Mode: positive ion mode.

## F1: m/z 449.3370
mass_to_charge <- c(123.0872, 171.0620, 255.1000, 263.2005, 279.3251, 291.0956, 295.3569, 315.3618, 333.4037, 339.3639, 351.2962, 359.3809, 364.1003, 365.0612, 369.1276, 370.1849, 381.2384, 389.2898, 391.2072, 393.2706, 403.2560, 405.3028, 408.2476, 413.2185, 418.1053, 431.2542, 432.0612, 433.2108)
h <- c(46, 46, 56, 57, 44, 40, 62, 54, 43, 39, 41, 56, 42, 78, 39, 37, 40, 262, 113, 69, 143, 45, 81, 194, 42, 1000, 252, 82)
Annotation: Tentative composition C26H45N2O4+. A better scan would help confirm this. Some main peaks are unassigned, so the spectrum may be mixed. Observed at 802 s.

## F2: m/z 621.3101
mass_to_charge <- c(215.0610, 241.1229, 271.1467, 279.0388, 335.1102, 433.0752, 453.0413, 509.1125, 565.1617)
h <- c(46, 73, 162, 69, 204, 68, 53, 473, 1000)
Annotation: Ion formula C33H51O7P2+; adduct and structure open. A better scan would help confirm this. Some main peaks are unassigned, so the spectrum may be mixed. Observed at 805 s.

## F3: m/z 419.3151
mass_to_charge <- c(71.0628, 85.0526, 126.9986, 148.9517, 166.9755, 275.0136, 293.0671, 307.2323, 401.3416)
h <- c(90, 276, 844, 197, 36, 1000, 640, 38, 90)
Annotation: Ion formula C26H43O4+; adduct and structure open. A better scan would help confirm this. Some main peaks are unassigned, so the spectrum may be mixed. Observed at 808 s.

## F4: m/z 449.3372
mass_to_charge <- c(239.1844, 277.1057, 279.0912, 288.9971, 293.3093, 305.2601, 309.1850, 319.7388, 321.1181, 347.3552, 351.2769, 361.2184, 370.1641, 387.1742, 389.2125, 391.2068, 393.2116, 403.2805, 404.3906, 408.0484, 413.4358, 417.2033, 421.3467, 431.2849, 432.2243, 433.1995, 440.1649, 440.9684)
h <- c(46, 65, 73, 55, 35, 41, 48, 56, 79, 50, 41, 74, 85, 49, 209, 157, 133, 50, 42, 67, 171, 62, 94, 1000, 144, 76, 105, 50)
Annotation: Tentative composition C26H45N2O4+. A better scan would help confirm this. Some main peaks are unassigned, so the spectrum may be mixed. Observed at 814 s.

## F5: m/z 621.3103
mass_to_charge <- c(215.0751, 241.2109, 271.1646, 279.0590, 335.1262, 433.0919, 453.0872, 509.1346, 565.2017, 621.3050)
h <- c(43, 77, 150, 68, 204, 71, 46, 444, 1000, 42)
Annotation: Ion formula C33H51O7P2+; adduct and structure open. A better scan would help confirm this. Some main peaks are unassigned, so the spectrum may be mixed. Observed at 818 s.

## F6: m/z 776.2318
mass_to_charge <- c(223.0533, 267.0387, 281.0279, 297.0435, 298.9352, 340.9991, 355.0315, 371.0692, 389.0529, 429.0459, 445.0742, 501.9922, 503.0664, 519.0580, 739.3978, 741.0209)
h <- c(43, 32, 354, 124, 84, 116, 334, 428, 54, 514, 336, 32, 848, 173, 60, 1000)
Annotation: Likely siloxane background ion. A better scan would help confirm this. Observed at 825 s.

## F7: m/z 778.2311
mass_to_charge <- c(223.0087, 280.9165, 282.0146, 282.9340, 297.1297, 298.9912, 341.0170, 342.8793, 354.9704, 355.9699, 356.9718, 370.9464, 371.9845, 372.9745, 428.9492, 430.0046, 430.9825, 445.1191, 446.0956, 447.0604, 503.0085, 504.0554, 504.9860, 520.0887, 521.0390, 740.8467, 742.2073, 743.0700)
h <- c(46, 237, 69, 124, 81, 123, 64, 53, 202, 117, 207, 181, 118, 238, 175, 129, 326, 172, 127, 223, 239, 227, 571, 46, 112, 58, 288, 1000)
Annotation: Likely siloxane background ion. A better scan would help confirm this. Observed at 825 s.

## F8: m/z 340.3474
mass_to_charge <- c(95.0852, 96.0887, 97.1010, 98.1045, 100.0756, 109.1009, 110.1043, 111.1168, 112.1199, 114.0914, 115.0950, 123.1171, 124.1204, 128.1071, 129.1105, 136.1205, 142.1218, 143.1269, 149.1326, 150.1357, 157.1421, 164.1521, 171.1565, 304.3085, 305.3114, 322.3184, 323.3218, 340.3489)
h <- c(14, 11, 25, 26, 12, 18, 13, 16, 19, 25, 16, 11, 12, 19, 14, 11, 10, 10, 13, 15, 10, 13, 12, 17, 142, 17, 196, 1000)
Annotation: Precursor loses NH3 to 323.3218, H2O + NH3 to 305.3114. Low-mass fragments fit 128.1071 C7H14NO+, 123.1171 C9H15+, 114.0914 C6H12NO+, 111.1168 C8H15+, 109.1009 C8H13+, 100.0756 C5H10NO+, 97.1010 C7H13+, 95.0852 C7H11+. Observed at 835 s.

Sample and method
Acquired on: LTQ Velos ETD
Run type: pooled QC
Method: LC-MS/MS lipidomics positive mode
Data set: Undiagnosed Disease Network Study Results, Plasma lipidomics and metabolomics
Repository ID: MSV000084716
